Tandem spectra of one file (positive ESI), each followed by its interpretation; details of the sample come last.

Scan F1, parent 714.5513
HIGH (above 30% of base peak): 262.251 [C18H32N+], 696.532, 535.489 [C38H63O+], 534.485 [C34H64NO3+], 697.545
MID (10-30%): 263.253, 272.258 [C16H34NO2+], 518.483, 552.510
LOW (below 10%): 516.471, 519.491 [C38H63+], 698.546, 504.488, 183.100 [C10H15O3+], 175.111 [C12H15O+], 553.516 [C35H69O4+], 161.093, 556.426, 233.226 [C17H29+], 305.177, 456.404 [C27H54NO4+], 124.084, 246.228, 313.191, 221.187, 280.261 [C18H34NO+], 376.333, 712.493
A weak lead: HexCer 34:2;O3, C40H75NO9, [M+H]+. Retention 8.6 min.

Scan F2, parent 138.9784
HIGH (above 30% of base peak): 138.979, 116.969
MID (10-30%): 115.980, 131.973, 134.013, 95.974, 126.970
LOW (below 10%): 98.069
Likely inorganic or metal-containing ion. A better scan would help confirm this. Retention 10.0 min.

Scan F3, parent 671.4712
HIGH (above 30% of base peak): 227.128 [C12H19O4+], 415.230 [C21H35O8+], 397.226, 483.368 [C28H51O6+]
MID (10-30%): 653.464 [C37H65O9+ loss of H2O], 654.476, 416.225, 484.372, 171.096, 95.086 [C7H11+], 189.112 [C9H17O4+], 669.449, 668.476
LOW (below 10%): 125.093, 655.458, 242.292, 414.784, 109.109, 119.087 [C9H11+], 156.108, 361.257 [C19H37O6+], 437.345 [C23H49O7+], 398.225, 671.477 [precursor], 153.090 [C9H13O2+], 668.682, 413.216 [C21H33O8+], 373.224 [C19H33O7+]
Ion formula probably C37H67O10+. Retention 8.2 min.

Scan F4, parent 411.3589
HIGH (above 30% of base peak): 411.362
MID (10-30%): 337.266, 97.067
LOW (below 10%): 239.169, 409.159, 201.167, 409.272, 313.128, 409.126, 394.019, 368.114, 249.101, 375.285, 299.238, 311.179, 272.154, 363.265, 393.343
Ion formula probably C29H47O+. A better scan would help confirm this. Retention 9.8 min.

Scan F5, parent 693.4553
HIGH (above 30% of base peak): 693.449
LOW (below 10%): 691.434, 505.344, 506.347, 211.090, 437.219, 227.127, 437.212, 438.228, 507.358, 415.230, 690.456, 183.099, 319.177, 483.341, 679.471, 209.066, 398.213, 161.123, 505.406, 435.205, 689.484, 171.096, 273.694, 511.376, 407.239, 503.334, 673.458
Composition C37H66NaO10+; not identified further. A better scan would help confirm this. Retention 8.2 min.

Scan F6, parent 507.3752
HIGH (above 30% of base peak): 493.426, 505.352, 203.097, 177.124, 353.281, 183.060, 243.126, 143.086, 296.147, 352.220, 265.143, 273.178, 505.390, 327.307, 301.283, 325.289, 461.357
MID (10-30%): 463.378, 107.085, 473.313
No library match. No formula scored well. By mass alone: 143.086 C11H11+, 107.085 C8H11+. Retention 8.3 min.

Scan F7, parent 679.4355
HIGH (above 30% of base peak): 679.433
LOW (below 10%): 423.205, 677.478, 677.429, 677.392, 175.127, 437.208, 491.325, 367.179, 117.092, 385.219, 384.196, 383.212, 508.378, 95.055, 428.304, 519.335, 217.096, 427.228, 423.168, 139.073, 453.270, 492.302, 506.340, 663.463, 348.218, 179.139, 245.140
Composition C36H64NaO10+; not identified further. Another ion of the same compound would help confirm this. Retention 8.1 min.

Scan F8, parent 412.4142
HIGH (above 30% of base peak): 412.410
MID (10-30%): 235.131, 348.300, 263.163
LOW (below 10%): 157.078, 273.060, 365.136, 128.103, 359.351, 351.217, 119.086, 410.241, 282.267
Ion formula probably C26H54NO2+. A better scan would help confirm this. Retention 9.6 min.

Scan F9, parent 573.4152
HIGH (above 30% of base peak): 573.408 [precursor], 317.174 [C17H26NaO4+]
MID (10-30%): 318.174, 571.407, 115.111 [C7H15O+]
LOW (below 10%): 127.076 [C7H11O2+], 175.094, 176.080, 107.049 [C7H7O+], 316.168, 393.355, 110.054, 501.387 [C30H54NaO4+ loss of C3H4O2], 273.208 [C15H29O4+], 553.460, 177.167, 395.361, 199.151, 319.194, 531.213, 297.185 [C20H25O2+], 369.266, 195.023, 508.373, 235.093 [C11H16NaO4+], 527.392, 545.422, 360.235
Ion formula probably C33H58NaO6+. A better scan would help confirm this. Retention 8.7 min.

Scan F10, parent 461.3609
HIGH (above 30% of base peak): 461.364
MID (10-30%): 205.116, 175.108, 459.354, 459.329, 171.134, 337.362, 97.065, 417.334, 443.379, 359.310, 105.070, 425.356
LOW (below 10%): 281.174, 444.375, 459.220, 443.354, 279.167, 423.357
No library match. No formula scored well. By mass alone: 105.070 C8H9+, 97.065 C6H9O+. Retention 8.5 min.

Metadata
Acquired on: maXis
Run type: blank
Data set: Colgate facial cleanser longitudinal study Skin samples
Tags: Facial cleanser, skin, temporal
